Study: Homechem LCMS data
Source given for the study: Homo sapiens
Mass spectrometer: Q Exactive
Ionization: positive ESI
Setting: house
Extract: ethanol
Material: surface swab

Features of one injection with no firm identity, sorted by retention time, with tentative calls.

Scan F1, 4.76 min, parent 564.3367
529.3010: 31.27 = C27H45O10+ (H2O + NH3 lost) / 369.2278: 30.69 = C20H33O6+ / 359.2068: 30.59 = C18H31O7+ / 245.1382: 50.15 = C12H21O5+ / 227.1279: 96.83 = C12H19O4+ / 189.1121: 93.95 = C9H17O4+ / 143.0703: 45.53 = C7H11O3+ / 125.0961: 100.00 = C8H13O+ / 97.1012: 62.30 = C7H13+ / 83.0856: 42.63 = C6H11+
-> Tentative composition C27H50NO11+.

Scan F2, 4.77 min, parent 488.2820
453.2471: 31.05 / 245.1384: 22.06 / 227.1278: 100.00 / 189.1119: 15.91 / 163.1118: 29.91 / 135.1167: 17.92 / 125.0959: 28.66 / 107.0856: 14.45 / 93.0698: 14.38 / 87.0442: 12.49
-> Small ions: 163.1118 C11H15O+, 135.1167 C10H15+, 125.0959 C8H13O+, 107.0856 C8H11+, 93.0698 C7H9+, 87.0442 C4H7O2+. Ranked ion formulas (unconfirmed): C28H42NO4S+ 0.25.

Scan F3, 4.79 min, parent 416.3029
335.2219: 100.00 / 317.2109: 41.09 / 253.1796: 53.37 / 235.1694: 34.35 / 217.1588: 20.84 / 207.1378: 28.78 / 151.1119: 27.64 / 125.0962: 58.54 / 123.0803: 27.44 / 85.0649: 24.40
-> Small ions: 151.1119 C10H15O+, 125.0962 C8H13O+, 123.0803 C8H11O+, 85.0649 C5H9O+.

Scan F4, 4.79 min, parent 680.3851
627.3334: 29.79 / 475.2534: 30.81 = C23H39O10+ / 415.2319: 23.50 = C21H35O8+ / 245.1383: 22.35 = C12H21O5+ / 227.1277: 99.56 = C12H19O4+ / 205.0990: 93.12 / 189.1121: 74.90 = C9H17O4+ / 125.0961: 100.00 = C8H13O+ / 121.1013: 30.30 = C9H13+ / 97.1012: 59.33 = C7H13+
-> C32H58NO14+; most likely C32H54O14 as [M+NH4]+. No structure assigned. Confidence 0.78.

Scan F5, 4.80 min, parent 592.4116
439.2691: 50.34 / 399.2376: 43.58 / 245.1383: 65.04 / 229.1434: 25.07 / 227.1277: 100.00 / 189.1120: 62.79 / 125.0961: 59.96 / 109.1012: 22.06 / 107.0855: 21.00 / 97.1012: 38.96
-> Small ions: 125.0961 C8H13O+, 109.1012 C8H13+, 107.0855 C8H11+, 97.1012 C7H13+.

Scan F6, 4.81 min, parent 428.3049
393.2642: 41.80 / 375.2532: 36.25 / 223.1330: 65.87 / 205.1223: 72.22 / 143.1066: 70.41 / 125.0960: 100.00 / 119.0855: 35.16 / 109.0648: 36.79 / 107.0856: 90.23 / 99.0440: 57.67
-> Small ions: 143.1066 C8H15O2+, 125.0960 C8H13O+, 119.0855 C9H11+, 109.0648 C7H9O+, 107.0856 C8H11+, 99.0440 C5H7O2+.

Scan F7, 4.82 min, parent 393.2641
393.2632: 83.69 = C23H37O5+ (precursor) / 223.1329: 59.13 = C13H19O3+ / 205.1224: 100.00 = C13H17O2+ / 163.1117: 36.62 = C11H15O+ / 127.1117: 33.72 = C8H15O+ / 125.0960: 36.06 = C8H13O+ / 123.0803: 37.96 = C8H11O+ / 109.0648: 37.94 = C7H9O+ / 107.0854: 39.28 = C8H11+ / 99.0440: 60.21 = C5H7O2+
-> Tentative composition C23H37O5+. A better scan would help confirm this. Confidence 0.76.

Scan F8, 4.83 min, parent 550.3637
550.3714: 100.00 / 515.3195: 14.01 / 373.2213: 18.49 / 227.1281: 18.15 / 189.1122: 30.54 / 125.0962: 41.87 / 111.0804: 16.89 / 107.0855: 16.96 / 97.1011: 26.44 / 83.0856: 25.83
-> Small ions: 125.0962 C8H13O+, 111.0804 C7H11O+, 107.0855 C8H11+, 97.1011 C7H13+, 83.0856 C6H11+.

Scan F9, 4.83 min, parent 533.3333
387.2379: 24.33 = C20H35O7+ / 373.2224: 34.59 = C19H33O7+ / 245.1381: 26.18 = C12H21O5+ / 189.1121: 54.22 = C9H17O4+ / 175.0967: 32.99 = C8H15O4+ / 125.0961: 100.00 = C8H13O+ / 111.0804: 40.09 = C7H11O+ / 107.0857: 36.89 = C8H11+ / 97.1012: 73.72 = C7H13+ / 83.0857: 70.13 = C6H11+
-> Tentative composition C27H49O10+.

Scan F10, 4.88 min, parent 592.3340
415.2329: 11.93 = C21H35O8+ / 399.2379: 16.42 = C21H35O7+ / 387.2011: 21.59 = C19H31O8+ / 245.1384: 17.77 = C12H21O5+ / 227.1279: 100.00 = C12H19O4+ / 199.0965: 12.94 = C10H15O4+ / 189.1121: 39.70 = C9H17O4+ / 143.0703: 15.32 = C7H11O3+ / 125.0961: 39.43 = C8H13O+ / 97.1012: 24.76 = C7H13+
-> Tentative composition C28H50NO12+.

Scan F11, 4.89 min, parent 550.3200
515.2836: 20.69 / 287.1485: 22.81 = C14H23O6+ / 173.0809: 55.08 = C8H13O4+ / 159.1017: 33.98 = C8H15O3+ / 155.0703: 13.61 = C8H11O3+ / 141.0909: 27.29 = C8H13O2+ / 125.0962: 8.46 = C8H13O+ / 115.0754: 100.00 = C6H11O2+ / 111.0444: 8.67 = C6H7O2+ / 97.0648: 16.52 = C6H9O+
-> Tentative composition C24H49NNaO11+. Another ion of the same compound would help confirm this. Confidence 0.87.

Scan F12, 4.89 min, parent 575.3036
419.2391: 89.49 / 227.1273: 100.00 = C12H19O4+ / 189.1123: 59.40 = C9H17O4+ / 125.0963: 90.98 = C8H13O+ / 121.1011: 40.34 = C9H13+ / 109.0649: 44.28 = C7H9O+ / 107.0857: 64.71 = C8H11+ / 97.1013: 48.84 = C7H13+ / 95.0858: 40.01 = C7H11+ / 93.0702: 41.27 = C7H9+
-> Tentative composition C28H47O12+.

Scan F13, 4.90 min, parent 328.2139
131.0858: 8.05 = C10H11+ / 111.0806: 15.66 = C7H11O+ / 107.0857: 8.80 = C8H11+ / 99.0442: 37.08 = C5H7O2+ / 98.0967: 7.60 / 95.0857: 13.72 = C7H11+ / 95.0491: 13.51 = C6H7O+ / 93.0700: 100.00 = C7H9+ / 91.0542: 32.54 = C7H7+ / 83.0857: 10.18 = C6H11+
-> C17H30NO5+; most likely C17H26O5 as [M+NH4]+. No structure assigned. Confidence 0.84.

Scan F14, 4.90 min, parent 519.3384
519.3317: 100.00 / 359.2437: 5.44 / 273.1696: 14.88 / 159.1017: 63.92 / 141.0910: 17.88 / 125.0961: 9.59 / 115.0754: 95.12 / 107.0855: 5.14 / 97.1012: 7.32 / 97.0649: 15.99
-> Small ions: 159.1017 C8H15O3+, 141.0910 C8H13O2+, 125.0961 C8H13O+, 115.0754 C6H11O2+, 107.0855 C8H11+, 97.1012 C7H13+, 97.0649 C6H9O+.

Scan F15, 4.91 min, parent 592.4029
399.2382: 47.83 / 387.1996: 14.89 / 245.1383: 30.25 = C12H21O5+ / 227.1279: 100.00 = C12H19O4+ / 189.1121: 43.80 = C9H17O4+ / 125.0961: 54.98 = C8H13O+ / 109.1013: 23.25 = C8H13+ / 107.0856: 20.34 = C8H11+ / 97.1013: 33.84 = C7H13+ / 83.0857: 17.54 = C6H11+
-> Tentative composition C30H58NO10+. Confidence 0.58.

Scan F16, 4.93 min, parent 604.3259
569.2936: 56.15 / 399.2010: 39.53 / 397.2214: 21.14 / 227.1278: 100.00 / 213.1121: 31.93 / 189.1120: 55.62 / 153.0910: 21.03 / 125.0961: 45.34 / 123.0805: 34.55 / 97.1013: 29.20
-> Small ions: 125.0961 C8H13O+, 123.0805 C8H11O+, 97.1013 C7H13+.

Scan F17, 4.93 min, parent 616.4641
599.4361: 3.81 / 291.2176: 3.56 / 233.1748: 11.80 = C12H25O4+ / 175.1330: 39.50 = C9H19O3+ / 125.0961: 3.77 / 117.0910: 100.00 = C6H13O2+ / 115.0754: 14.45 = C6H11O2+ / 101.0964: 4.51 = C6H13O+ / 99.0804: 6.32 = C6H11O+ / 97.0650: 4.39 = C6H9O+
-> Tentatively PPG (10), CC(O)COC(C)COC(C)COC(C)COC(C)COC(C)COC(C)COC(C)COC(C)COC(C)CO (C30H62O11, [M+NH4]+). Confidence 0.68.
Candidates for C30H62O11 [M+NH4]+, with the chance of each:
0.68 PPG (10), CC(O)COC(C)COC(C)COC(C)COC(C)COC(C)COC(C)COC(C)COC(C)COC(C)CO
0.07 CC(O)COC(C)COC(C)COC(C)COC(C)COCC(C)OCC(C)OCC(C)OCC(C)OCC(C)O
0.25 none of these

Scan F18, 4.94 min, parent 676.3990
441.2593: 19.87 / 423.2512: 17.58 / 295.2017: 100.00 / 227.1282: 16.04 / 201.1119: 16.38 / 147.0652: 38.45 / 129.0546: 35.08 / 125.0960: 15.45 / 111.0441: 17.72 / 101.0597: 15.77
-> Small ions: 147.0652 C6H11O4+, 129.0546 C6H9O3+, 125.0960 C8H13O+, 111.0441 C6H7O2+, 101.0597 C5H9O2+.

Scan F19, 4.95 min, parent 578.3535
525.3058: 33.01 = C28H45O9+ (2 H2O + NH3 lost) / 373.2222: 39.89 = C19H33O7+ / 227.1279: 78.61 = C12H19O4+ / 213.1122: 35.13 = C11H17O4+ / 189.1122: 81.84 = C9H17O4+ / 175.0966: 40.72 = C8H15O4+ / 125.0961: 100.00 = C8H13O+ / 111.0805: 35.67 = C7H11O+ / 97.1012: 67.14 = C7H13+ / 83.0857: 59.77 = C6H11+
-> Tentative composition C28H52NO11+.

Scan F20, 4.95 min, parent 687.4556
341.2437: 12.98 = C18H33N2O4+ / 285.1810: 100.00 = C14H25N2O4+ / 242.1752: 31.08 = C13H24NO3+ / 180.1383: 49.71 = C11H18NO+ / 137.1325: 27.32 = C10H17+ / 119.1067: 8.36 = C6H15O2+ / 118.0499: 42.87 = C4H8NO3+ / 106.0499: 17.92 = C3H8NO3+ / 88.0394: 22.35 = C3H6NO2+ / 83.0857: 11.05 = C6H11+
-> C34H63N4O10+; most likely C34H62N4O10 as [M+H]+. No structure assigned. Class: Carboxylic acids and derivatives. Confidence 0.82.
Candidates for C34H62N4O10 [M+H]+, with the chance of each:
0.15 CC1(C)CC(NC(=O)OCCCCCCOC(=O)NC2CC(C)(C)CC(C)(CNC(=O)OCCO)C2)CC(C)(CNC(=O)OCCO)C1 (in silico)
0.03 CC1(C)CC(NC(=O)OCCO)CC(C)(CNC(=O)OCCCCCCOC(=O)NCC2(C)CC(NC(=O)OCCO)CC(C)(C)C2)C1 (in silico)
0.82 none of these

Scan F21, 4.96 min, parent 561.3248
543.3184: 35.87 = C28H47O10+ (H2O lost) / 355.2125: 35.42 = C19H31O6+ / 227.1278: 89.38 = C12H19O4+ / 213.1120: 38.69 = C11H17O4+ / 189.1121: 82.18 = C9H17O4+ / 175.0968: 42.95 = C8H15O4+ / 125.0961: 100.00 = C8H13O+ / 111.0805: 36.32 = C7H11O+ / 97.1012: 67.19 = C7H13+ / 83.0857: 64.73 = C6H11+
-> Tentative composition C28H49O11+.

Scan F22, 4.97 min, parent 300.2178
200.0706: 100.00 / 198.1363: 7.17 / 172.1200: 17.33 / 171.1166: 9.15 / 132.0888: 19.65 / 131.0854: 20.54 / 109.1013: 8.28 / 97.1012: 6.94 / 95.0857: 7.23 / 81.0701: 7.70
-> Small ions: 109.1013 C8H13+, 97.1012 C7H13+, 95.0857 C7H11+, 81.0701 C6H9+.

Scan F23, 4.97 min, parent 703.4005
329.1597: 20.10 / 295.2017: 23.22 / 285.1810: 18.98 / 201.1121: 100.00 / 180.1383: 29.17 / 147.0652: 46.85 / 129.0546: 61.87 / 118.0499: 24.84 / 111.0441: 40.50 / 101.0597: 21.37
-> Small ions: 147.0652 C6H11O4+, 129.0546 C6H9O3+, 118.0499 C4H8NO3+, 111.0441 C6H7O2+, 101.0597 C5H9O2+. Ranked ion formulas (unconfirmed): C34H59N2O13+ 0.37.

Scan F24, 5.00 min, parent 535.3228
535.3257: 19.56 = C28H48NaO8+ (precursor) / 456.2947: 2.15 / 435.2738: 2.15 / 247.1540: 2.00 / 229.1432: 6.11 = C12H21O4+ / 140.0705: 2.13 / 115.0754: 100.00 = C6H11O2+ / 114.0914: 25.32 / 97.0649: 8.12 = C6H9O+
-> Tentative composition C28H48NaO8+. A better scan would help confirm this. Confidence 0.61.

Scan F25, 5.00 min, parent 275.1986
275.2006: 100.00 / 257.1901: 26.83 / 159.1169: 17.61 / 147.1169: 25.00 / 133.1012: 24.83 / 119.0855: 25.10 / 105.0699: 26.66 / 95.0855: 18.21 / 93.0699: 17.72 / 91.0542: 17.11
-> Small ions: 159.1169 C12H15+, 133.1012 C10H13+, 119.0855 C9H11+, 105.0699 C8H9+, 95.0855 C7H11+, 93.0699 C7H9+, 91.0542 C7H7+.

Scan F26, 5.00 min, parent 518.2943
229.1434: 5.78 = C12H21O4+ / 140.0705: 2.36 / 115.0754: 100.00 = C6H11O2+ / 114.0914: 27.47 = C6H12NO+ / 97.0648: 10.03 = C6H9O+
-> Tentative composition C23H45NNaO10+. Another ion of the same compound would help confirm this. Confidence 0.70.

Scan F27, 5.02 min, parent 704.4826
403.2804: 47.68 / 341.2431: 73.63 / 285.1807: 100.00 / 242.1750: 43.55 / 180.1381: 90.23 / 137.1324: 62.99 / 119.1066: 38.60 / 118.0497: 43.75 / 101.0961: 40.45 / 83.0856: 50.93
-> Small ions: 137.1324 C10H17+, 119.1066 C6H15O2+, 118.0497 C4H8NO3+, 101.0961 C6H13O+, 83.0856 C6H11+.

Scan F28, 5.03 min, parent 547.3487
387.2377: 42.14 = C20H35O7+ / 369.2268: 23.69 = C20H33O6+ / 359.2427: 20.45 = C19H35O6+ / 227.1275: 18.87 = C12H19O4+ / 189.1120: 59.91 = C9H17O4+ / 125.0960: 100.00 = C8H13O+ / 107.0855: 30.96 = C8H11+ / 97.1011: 67.97 = C7H13+ / 83.0856: 17.90 = C6H11+ / 79.0544: 17.64 = C6H7+
-> C28H51O10+; most likely C28H50O10 as [M+H]+. No structure assigned. Confidence 0.83.

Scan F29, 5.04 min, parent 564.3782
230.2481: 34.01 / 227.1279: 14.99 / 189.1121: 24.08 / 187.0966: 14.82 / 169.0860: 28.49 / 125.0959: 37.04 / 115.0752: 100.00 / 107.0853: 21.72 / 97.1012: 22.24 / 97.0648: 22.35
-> Small ions: 125.0959 C8H13O+, 115.0752 C6H11O2+, 107.0853 C8H11+, 97.1012 C7H13+, 97.0648 C6H9O+.

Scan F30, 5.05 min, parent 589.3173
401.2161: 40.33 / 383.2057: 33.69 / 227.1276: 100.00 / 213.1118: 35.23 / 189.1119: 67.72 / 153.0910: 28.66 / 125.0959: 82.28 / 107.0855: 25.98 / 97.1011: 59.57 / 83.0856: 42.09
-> Small ions: 125.0959 C8H13O+, 107.0855 C8H11+, 97.1011 C7H13+, 83.0856 C6H11+.
